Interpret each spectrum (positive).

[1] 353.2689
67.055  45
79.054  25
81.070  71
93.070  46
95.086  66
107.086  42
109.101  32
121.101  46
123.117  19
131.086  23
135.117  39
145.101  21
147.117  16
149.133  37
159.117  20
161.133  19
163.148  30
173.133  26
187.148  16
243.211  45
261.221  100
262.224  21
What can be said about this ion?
Tentatively the lipid MG 18:3 (C21H36O4, [M+H]+). (p = 0.57). Retention 234 s.
Assigned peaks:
261.221 = C18H29O+ (loss of C3H8O3)
243.211 = C18H27+ (loss of C3H10O4)
187.148 = C14H19+ (loss of C7H18O4)
173.133 = C13H17+ (loss of C8H20O4)
163.148 = C12H19+ (loss of C9H18O4)
161.133 = C12H17+ (loss of C9H20O4)
159.117 = C12H15+ (loss of C9H22O4)
149.133 = C11H17+
147.117 = C11H15+
145.101 = C11H13+
135.117 = C10H15+
131.086 = C10H11+
123.117 = C9H15+
109.101 = C8H13+
107.086 = C8H11+
95.086 = C7H11+
93.070 = C7H9+
81.070 = C6H9+
79.054 = C6H7+
67.055 = C5H7+

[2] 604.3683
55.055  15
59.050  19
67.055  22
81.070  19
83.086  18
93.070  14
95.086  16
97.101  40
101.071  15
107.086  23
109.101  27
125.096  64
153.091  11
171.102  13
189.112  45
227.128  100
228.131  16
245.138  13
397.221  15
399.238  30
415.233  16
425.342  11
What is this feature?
Ion formula probably C30H54NO11+. Retention 235 s.
Assigned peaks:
425.342 = C29H45O2+ (loss of CH9NO9)
415.233 = C21H35O8+ (loss of C9H19NO3)
399.238 = C21H35O7+
397.221 = C21H33O7+
245.138 = C12H21O5+
227.128 = C12H19O4+
189.112 = C9H17O4+
171.102 = C9H15O3+
153.091 = C9H13O2+
109.101 = C8H13+
107.086 = C8H11+
97.101 = C7H13+
95.086 = C7H11+
93.070 = C7H9+
83.086 = C6H11+
81.070 = C6H9+
67.055 = C5H7+
59.050 = C3H7O+
55.055 = C4H7+

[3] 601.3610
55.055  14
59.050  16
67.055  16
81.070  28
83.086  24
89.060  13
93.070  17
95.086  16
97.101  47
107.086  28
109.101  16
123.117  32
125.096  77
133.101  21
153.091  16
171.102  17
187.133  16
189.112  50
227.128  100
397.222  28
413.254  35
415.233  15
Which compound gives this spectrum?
Ion formula probably C31H53O11+. This ion alone may not settle the call. (p = 0.77). Retention 235 s.
Assigned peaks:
415.233 = C21H35O8+ (loss of C10H18O3)
413.254 = C22H37O7+ (loss of C9H16O4)
397.222 = C21H33O7+
227.128 = C12H19O4+
189.112 = C9H17O4+
187.133 = C10H19O3+
171.102 = C9H15O3+
153.091 = C9H13O2+
133.101 = C10H13+
123.117 = C9H15+
109.101 = C8H13+
107.086 = C8H11+
97.101 = C7H13+
95.086 = C7H11+
93.070 = C7H9+
89.060 = C4H9O2+
83.086 = C6H11+
81.070 = C6H9+
67.055 = C5H7+
59.050 = C3H7O+
55.055 = C4H7+

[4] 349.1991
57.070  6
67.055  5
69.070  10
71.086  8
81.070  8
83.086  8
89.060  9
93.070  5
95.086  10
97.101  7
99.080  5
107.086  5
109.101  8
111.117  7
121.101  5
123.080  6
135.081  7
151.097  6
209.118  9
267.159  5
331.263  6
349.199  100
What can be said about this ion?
The ion is C20H29O5+. This scan alone may not settle the call. (p = 0.91). Retention 235 s.
Assigned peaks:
349.199 = C20H29O5+ (precursor)
267.159 = C15H23O4+ (loss of C5H6O)
209.118 = C12H17O3+ (loss of C8H12O2)
151.097 = C6H15O4+ (loss of C14H14O)
135.081 = C9H11O+
111.117 = C8H15+
109.101 = C8H13+
107.086 = C8H11+
99.080 = C6H11O+
97.101 = C7H13+
95.086 = C7H11+
93.070 = C7H9+
83.086 = C6H11+
81.070 = C6H9+
71.086 = C5H11+
69.070 = C5H9+
67.055 = C5H7+
57.070 = C4H9+

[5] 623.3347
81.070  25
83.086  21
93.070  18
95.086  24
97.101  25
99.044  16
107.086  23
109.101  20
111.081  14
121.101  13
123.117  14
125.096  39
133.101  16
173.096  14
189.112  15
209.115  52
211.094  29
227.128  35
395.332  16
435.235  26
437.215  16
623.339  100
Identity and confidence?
C31H52NaO11+; most likely C31H52O11 as [M+Na]+. No structure assigned. This scan alone may not settle the call. (p = 0.75). Retention 236 s.
Assigned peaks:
623.339 = C31H52NaO11+ (precursor)
395.332 = C28H43O+
227.128 = C12H19O4+
211.094 = C9H16NaO4+
209.115 = C10H18NaO3+
189.112 = C9H17O4+
173.096 = C12H13O+
133.101 = C10H13+
123.117 = C9H15+
111.081 = C7H11O+
109.101 = C8H13+
107.086 = C8H11+
99.044 = C5H7O2+
97.101 = C7H13+
95.086 = C7H11+
93.070 = C7H9+
83.086 = C6H11+
81.070 = C6H9+

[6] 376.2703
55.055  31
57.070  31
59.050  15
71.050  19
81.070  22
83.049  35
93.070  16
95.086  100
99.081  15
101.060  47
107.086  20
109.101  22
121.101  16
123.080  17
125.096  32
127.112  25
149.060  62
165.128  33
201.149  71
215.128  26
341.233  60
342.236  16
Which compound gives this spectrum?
C19H38NO6+; most likely C19H34O6 as [M+NH4]+. No structure assigned. (p = 0.81). Retention 236 s.
Assigned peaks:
341.233 = C19H33O5+ (loss of H2O + NH3)
215.128 = C11H19O4+ (loss of C8H19NO2)
201.149 = C11H21O3+ (loss of C8H17NO3)
165.128 = C11H17O+
149.060 = C9H9O2+
127.112 = C8H15O+
109.101 = C8H13+
107.086 = C8H11+
101.060 = C5H9O2+
99.081 = C6H11O+
95.086 = C7H11+
93.070 = C7H9+
83.049 = C5H7O+
81.070 = C6H9+
71.050 = C4H7O+
59.050 = C3H7O+
57.070 = C4H9+
55.055 = C4H7+

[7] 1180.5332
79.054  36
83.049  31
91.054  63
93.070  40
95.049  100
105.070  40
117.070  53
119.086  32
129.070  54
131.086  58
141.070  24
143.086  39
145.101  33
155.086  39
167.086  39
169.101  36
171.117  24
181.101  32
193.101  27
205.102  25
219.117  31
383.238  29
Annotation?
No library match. Formula: undetermined. Low-mass fragments fit 171.117 C13H15+, 169.101 C13H13+, 155.086 C12H11+, 145.101 C11H13+, 143.086 C11H11+, 141.070 C11H9+, 131.086 C10H11+, 129.070 C10H9+, 119.086 C9H11+, 117.070 C9H9+, 105.070 C8H9+, 93.070 C7H9+, 91.054 C7H7+, 79.054 C6H7+. Retention 237 s.

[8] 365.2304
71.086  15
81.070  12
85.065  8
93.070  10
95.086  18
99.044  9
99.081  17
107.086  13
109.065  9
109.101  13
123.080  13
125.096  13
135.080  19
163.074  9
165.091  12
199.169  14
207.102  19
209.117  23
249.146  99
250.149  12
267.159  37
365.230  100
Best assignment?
Ion formula probably C21H33O5+. This scan alone may not settle the call. (p = 0.80). Retention 237 s.
Assigned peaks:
365.230 = C21H33O5+ (precursor)
267.159 = C15H23O4+ (loss of C6H10O)
209.117 = C12H17O3+ (loss of C9H16O2)
207.102 = C12H15O3+ (loss of C9H18O2)
199.169 = C12H23O2+ (loss of C9H10O3)
165.091 = C10H13O2+
163.074 = C10H11O2+
135.080 = C9H11O+
109.101 = C8H13+
109.065 = C7H9O+
107.086 = C8H11+
99.081 = C6H11O+
99.044 = C5H7O2+
95.086 = C7H11+
93.070 = C7H9+
85.065 = C5H9O+
81.070 = C6H9+
71.086 = C5H11+

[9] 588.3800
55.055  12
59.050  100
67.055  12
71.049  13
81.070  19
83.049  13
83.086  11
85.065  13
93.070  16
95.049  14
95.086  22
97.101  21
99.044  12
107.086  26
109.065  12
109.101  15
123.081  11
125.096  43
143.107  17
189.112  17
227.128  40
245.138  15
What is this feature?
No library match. Ranked ion formulas (unconfirmed): C34H55NO5P+, score 0.12. Low-mass fragments fit 109.101 C8H13+, 107.086 C8H11+, 97.101 C7H13+, 95.086 C7H11+, 93.070 C7H9+, 83.086 C6H11+, 81.070 C6H9+, 67.055 C5H7+, 59.050 C3H7O+, 55.055 C4H7+. Retention 238 s.

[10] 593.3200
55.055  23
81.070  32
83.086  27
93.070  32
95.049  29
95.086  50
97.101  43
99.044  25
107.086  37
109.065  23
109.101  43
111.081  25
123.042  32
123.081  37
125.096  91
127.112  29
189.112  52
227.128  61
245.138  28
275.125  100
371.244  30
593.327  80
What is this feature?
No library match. Formula: undetermined. Low-mass fragments fit 109.101 C8H13+, 107.086 C8H11+, 97.101 C7H13+, 95.086 C7H11+, 93.070 C7H9+, 83.086 C6H11+, 81.070 C6H9+, 55.055 C4H7+. Retention 238 s.

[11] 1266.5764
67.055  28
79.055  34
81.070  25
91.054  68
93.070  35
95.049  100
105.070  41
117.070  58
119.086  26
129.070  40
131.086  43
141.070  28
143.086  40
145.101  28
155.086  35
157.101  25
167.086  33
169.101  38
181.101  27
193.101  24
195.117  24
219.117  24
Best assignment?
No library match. Formula: undetermined. Low-mass fragments fit 169.101 C13H13+, 157.101 C12H13+, 155.086 C12H11+, 145.101 C11H13+, 143.086 C11H11+, 141.070 C11H9+, 131.086 C10H11+, 129.070 C10H9+, 119.086 C9H11+, 117.070 C9H9+, 105.070 C8H9+, 93.070 C7H9+, 91.054 C7H7+, 81.070 C6H9+, 79.055 C6H7+, 67.055 C5H7+. Retention 238 s.

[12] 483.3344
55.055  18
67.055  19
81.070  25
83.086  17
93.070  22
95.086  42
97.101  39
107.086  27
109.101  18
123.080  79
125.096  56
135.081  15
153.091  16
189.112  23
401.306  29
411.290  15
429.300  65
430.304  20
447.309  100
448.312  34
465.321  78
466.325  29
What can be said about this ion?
Ion formula probably C27H47O7+. This scan alone may not settle the call. (p = 0.73). Retention 238 s.
Assigned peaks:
465.321 = C27H45O6+ (loss of H2O)
447.309 = C27H43O5+ (loss of 2 H2O)
429.300 = C27H41O4+ (loss of 3 H2O)
411.290 = C27H39O3+ (loss of H8O4)
401.306 = C26H41O3+ (loss of CH6O4)
189.112 = C9H17O4+
153.091 = C9H13O2+
135.081 = C9H11O+
109.101 = C8H13+
107.086 = C8H11+
97.101 = C7H13+
95.086 = C7H11+
93.070 = C7H9+
83.086 = C6H11+
81.070 = C6H9+
67.055 = C5H7+
55.055 = C4H7+

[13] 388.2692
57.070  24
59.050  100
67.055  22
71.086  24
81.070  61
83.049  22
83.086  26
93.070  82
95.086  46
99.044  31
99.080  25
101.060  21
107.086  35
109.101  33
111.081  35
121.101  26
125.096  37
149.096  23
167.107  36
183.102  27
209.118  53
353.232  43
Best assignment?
Ion formula probably C20H38NO6+. (p = 0.56). Retention 239 s.
Assigned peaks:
353.232 = C20H33O5+ (loss of H2O + NH3)
209.118 = C12H17O3+ (loss of C8H21NO3)
183.102 = C10H15O3+
167.107 = C10H15O2+
149.096 = C10H13O+
111.081 = C7H11O+
109.101 = C8H13+
107.086 = C8H11+
101.060 = C5H9O2+
99.080 = C6H11O+
99.044 = C5H7O2+
95.086 = C7H11+
93.070 = C7H9+
83.086 = C6H11+
83.049 = C5H7O+
81.070 = C6H9+
71.086 = C5H11+
67.055 = C5H7+
59.050 = C3H7O+
57.070 = C4H9+

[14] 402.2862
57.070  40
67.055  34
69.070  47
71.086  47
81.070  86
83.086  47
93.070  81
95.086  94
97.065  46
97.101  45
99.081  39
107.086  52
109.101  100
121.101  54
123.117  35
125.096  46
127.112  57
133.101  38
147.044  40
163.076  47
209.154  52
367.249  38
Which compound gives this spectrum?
C21H40NO6+; most likely C21H36O6 as [M+NH4]+. No structure assigned. This scan alone may not settle the call. (p = 0.72). Retention 239 s.
Assigned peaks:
367.249 = C21H35O5+ (loss of H2O + NH3)
209.154 = C13H21O2+ (loss of C8H19NO4)
163.076 = C10H11O2+
147.044 = C9H7O2+
133.101 = C10H13+
127.112 = C8H15O+
123.117 = C9H15+
109.101 = C8H13+
107.086 = C8H11+
99.081 = C6H11O+
97.101 = C7H13+
97.065 = C6H9O+
95.086 = C7H11+
93.070 = C7H9+
83.086 = C6H11+
81.070 = C6H9+
71.086 = C5H11+
69.070 = C5H9+
67.055 = C5H7+
57.070 = C4H9+

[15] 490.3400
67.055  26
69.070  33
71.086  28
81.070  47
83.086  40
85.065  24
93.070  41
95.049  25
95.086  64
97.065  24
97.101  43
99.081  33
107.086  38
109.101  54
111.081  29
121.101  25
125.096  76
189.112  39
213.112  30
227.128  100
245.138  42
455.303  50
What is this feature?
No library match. Ranked ion formulas (unconfirmed): C25H48NO8+, score 0.13. Neutral losses: H2O + NH3 to 455.303. Low-mass fragments fit 109.101 C8H13+, 107.086 C8H11+, 97.101 C7H13+, 95.086 C7H11+, 93.070 C7H9+, 83.086 C6H11+, 81.070 C6H9+, 71.086 C5H11+, 69.070 C5H9+, 67.055 C5H7+. Retention 239 s.

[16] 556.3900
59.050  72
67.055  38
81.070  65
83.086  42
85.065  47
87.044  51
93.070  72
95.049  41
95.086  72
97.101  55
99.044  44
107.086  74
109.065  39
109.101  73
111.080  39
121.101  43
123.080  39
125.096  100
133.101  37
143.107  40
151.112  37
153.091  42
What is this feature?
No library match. Formula: undetermined. Low-mass fragments fit 133.101 C10H13+, 109.101 C8H13+, 107.086 C8H11+, 97.101 C7H13+, 95.086 C7H11+, 93.070 C7H9+, 87.044 C4H7O2+, 83.086 C6H11+, 81.070 C6H9+, 67.055 C5H7+, 59.050 C3H7O+. Retention 240 s.

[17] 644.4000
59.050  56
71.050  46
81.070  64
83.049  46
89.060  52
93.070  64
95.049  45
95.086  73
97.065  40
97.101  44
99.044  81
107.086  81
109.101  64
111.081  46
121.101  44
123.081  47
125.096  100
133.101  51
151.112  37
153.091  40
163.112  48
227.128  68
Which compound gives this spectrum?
Ion formula probably C33H58NO11+. This ion alone may not settle the call. (p = 0.56). Retention 240 s.
Assigned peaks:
227.128 = C12H19O4+
163.112 = C11H15O+
153.091 = C9H13O2+
151.112 = C10H15O+
133.101 = C10H13+
111.081 = C7H11O+
109.101 = C8H13+
107.086 = C8H11+
99.044 = C5H7O2+
97.101 = C7H13+
97.065 = C6H9O+
95.086 = C7H11+
95.049 = C6H7O+
93.070 = C7H9+
89.060 = C4H9O2+
83.049 = C5H7O+
81.070 = C6H9+
71.050 = C4H7O+
59.050 = C3H7O+

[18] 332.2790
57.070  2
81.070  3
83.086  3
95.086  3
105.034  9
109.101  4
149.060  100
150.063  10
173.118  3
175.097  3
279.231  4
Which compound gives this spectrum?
C18H38NO4+; most likely C18H34O4 as [M+NH4]+. No structure assigned. Retention 241 s.

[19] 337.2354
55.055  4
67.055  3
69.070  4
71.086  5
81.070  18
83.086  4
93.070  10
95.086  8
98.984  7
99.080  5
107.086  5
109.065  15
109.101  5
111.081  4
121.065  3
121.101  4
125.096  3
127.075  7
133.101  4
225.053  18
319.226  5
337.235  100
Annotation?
Ion formula probably C20H33O4+. This scan alone may not settle the call. (p = 0.76). Retention 241 s.
Assigned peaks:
337.235 = C20H33O4+ (precursor)
319.226 = C20H31O3+ (loss of H2O)
133.101 = C10H13+
127.075 = C7H11O2+
121.065 = C8H9O+
111.081 = C7H11O+
109.101 = C8H13+
109.065 = C7H9O+
107.086 = C8H11+
99.080 = C6H11O+
95.086 = C7H11+
93.070 = C7H9+
83.086 = C6H11+
81.070 = C6H9+
71.086 = C5H11+
69.070 = C5H9+
67.055 = C5H7+
55.055 = C4H7+

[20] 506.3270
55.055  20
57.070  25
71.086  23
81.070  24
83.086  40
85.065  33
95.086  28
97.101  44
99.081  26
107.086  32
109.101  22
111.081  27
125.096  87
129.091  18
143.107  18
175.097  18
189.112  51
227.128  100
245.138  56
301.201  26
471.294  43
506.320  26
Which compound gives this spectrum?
C25H48NO9+; most likely C25H44O9 as [M+NH4]+. No structure assigned. (p = 0.73). Retention 242 s.
Assigned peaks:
471.294 = C25H43O8+ (loss of H2O + NH3)
301.201 = C16H29O5+
245.138 = C12H21O5+
227.128 = C12H19O4+
189.112 = C9H17O4+
175.097 = C8H15O4+
143.107 = C8H15O2+
129.091 = C7H13O2+
111.081 = C7H11O+
109.101 = C8H13+
107.086 = C8H11+
99.081 = C6H11O+
97.101 = C7H13+
95.086 = C7H11+
85.065 = C5H9O+
83.086 = C6H11+
81.070 = C6H9+
71.086 = C5H11+
57.070 = C4H9+
55.055 = C4H7+

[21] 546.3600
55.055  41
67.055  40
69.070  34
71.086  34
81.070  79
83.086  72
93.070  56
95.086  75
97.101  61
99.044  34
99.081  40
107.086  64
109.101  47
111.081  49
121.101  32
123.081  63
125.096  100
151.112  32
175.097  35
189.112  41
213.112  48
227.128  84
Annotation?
Ion formula probably C28H53NO7P+. Likely class: Glycerophospholipids. This scan alone may not settle the call. (p = 0.80). Retention 242 s.
Assigned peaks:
227.128 = C12H19O4+
213.112 = C11H17O4+
189.112 = C9H17O4+
175.097 = C8H15O4+
151.112 = C10H15O+
111.081 = C7H11O+
109.101 = C8H13+
107.086 = C8H11+
99.081 = C6H11O+
99.044 = C5H7O2+
97.101 = C7H13+
95.086 = C7H11+
93.070 = C7H9+
83.086 = C6H11+
81.070 = C6H9+
71.086 = C5H11+
69.070 = C5H9+
67.055 = C5H7+
55.055 = C4H7+

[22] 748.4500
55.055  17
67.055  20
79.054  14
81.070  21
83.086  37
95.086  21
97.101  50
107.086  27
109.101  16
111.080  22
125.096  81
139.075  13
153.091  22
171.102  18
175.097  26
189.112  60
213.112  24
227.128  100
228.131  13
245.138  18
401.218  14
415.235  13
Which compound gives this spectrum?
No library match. Ranked ion formulas (unconfirmed): C37H66NO14+, score 0.14. Low-mass fragments fit 109.101 C8H13+, 107.086 C8H11+, 97.101 C7H13+, 95.086 C7H11+, 83.086 C6H11+, 81.070 C6H9+, 79.054 C6H7+, 67.055 C5H7+, 55.055 C4H7+. Retention 242 s.

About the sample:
Organism: Homo sapiens
Instrument: Q Exactive
Study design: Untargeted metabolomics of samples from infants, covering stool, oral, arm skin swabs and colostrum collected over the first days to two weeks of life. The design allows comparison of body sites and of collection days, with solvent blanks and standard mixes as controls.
Run details: material: arm skin swab; time: day 5; extract: ethanol-water (9:1); method: C18 reverse phase, positive ESI, Q Exactive
